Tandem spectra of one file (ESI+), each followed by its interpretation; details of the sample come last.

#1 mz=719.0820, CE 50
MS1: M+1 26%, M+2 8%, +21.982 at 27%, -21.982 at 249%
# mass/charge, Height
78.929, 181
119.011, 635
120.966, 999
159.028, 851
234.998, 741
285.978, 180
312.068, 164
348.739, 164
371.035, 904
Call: Ion formula C20H26N8NaO16P2+; adduct and structure open. Class: Purine nucleotides. Observed at 708 s.
Peak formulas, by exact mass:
m/z 159.028 C5H4N4NaO+
m/z 119.011 C5H4NaO2+

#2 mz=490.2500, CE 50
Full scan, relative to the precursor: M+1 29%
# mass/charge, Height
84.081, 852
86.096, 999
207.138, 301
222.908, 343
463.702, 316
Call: Ion C20H36N5O9+, likely [M+H]+ of C20H35N5O9; structure open. Class: Polypeptides. A better scan would help confirm this. Observed at 709 s.
Peak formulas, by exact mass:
m/z 207.138 C13H19O2+
m/z 86.096 C5H12N+
m/z 84.081 C5H10N+

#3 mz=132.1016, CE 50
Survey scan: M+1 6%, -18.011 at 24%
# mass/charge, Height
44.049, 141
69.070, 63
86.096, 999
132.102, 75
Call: Likely Leucine, CC(C)CC(N)C(=O)O or a close isomer (C6H13NO2, [M+H]+). Observed at 709 s.
Peak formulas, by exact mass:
m/z 132.102 C6H14NO2+ precursor
m/z 86.096 C5H12N+ (loss of CH2O2)
m/z 69.070 C5H9+ (loss of CH5NO2)
m/z 44.049 C2H6N+ (loss of C4H8O2)
Candidates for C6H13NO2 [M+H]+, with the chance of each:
Leucine, CC(C)CC(N)C(=O)O: 0.82
something else: 0.18

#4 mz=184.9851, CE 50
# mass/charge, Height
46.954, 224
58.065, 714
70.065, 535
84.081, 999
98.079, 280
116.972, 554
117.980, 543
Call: Likely inorganic or metal-containing ion. A better scan would help confirm this. The spectrum may be mixed. Observed at 709 s.

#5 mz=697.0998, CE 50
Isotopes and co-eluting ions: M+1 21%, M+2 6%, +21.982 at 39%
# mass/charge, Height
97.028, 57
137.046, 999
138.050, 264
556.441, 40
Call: Likely Inosine-5'-monophosphate, O=c1nc[nH]c2c1ncn2C1OC(COP(=O)(O)O)C(O)C1O (C10H13N4O8P, [2M+H]+). Another ion of the same compound would help confirm this. Observed at 709 s.
Peak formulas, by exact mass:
m/z 137.046 C5H5N4O+
m/z 97.028 C5H5O2+

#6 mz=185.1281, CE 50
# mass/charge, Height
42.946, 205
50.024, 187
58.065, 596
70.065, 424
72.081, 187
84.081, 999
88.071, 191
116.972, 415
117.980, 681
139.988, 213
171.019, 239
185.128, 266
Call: Likely multiply charged ion. Another ion of the same compound would help confirm this. The spectrum may be mixed. Observed at 710 s.

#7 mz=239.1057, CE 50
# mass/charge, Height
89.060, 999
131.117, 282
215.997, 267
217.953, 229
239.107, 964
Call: Ion formula probably C8H19N2O4S+. The spectrum may be mixed. Observed at 710 s.
Peak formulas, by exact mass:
m/z 239.107 C8H19N2O4S+ precursor
m/z 131.117 C6H15N2O+
m/z 89.060 C4H9O2+
Candidates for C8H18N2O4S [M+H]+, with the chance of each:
4-(2-Hydroxyethyl)-1-piperazineethanesulfonic acid, O=S(=O)(O)CCN1CCN(CCO)CC1: 0.34
something else: 0.66

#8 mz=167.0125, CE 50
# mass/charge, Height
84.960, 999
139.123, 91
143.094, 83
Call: Probably not a sample metabolite as such: calcium adduct ion, CaC5H7N2O2+. A better scan would help confirm this. Observed at 711 s.

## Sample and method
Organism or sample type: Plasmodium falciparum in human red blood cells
Instrument: Thermo Orbitrap Exploris 240
Strain: PfD7-GFP
Material: red blood cells
Treatment: vehicle (DMSO)
Health: infected
Time: 8 h
Sample: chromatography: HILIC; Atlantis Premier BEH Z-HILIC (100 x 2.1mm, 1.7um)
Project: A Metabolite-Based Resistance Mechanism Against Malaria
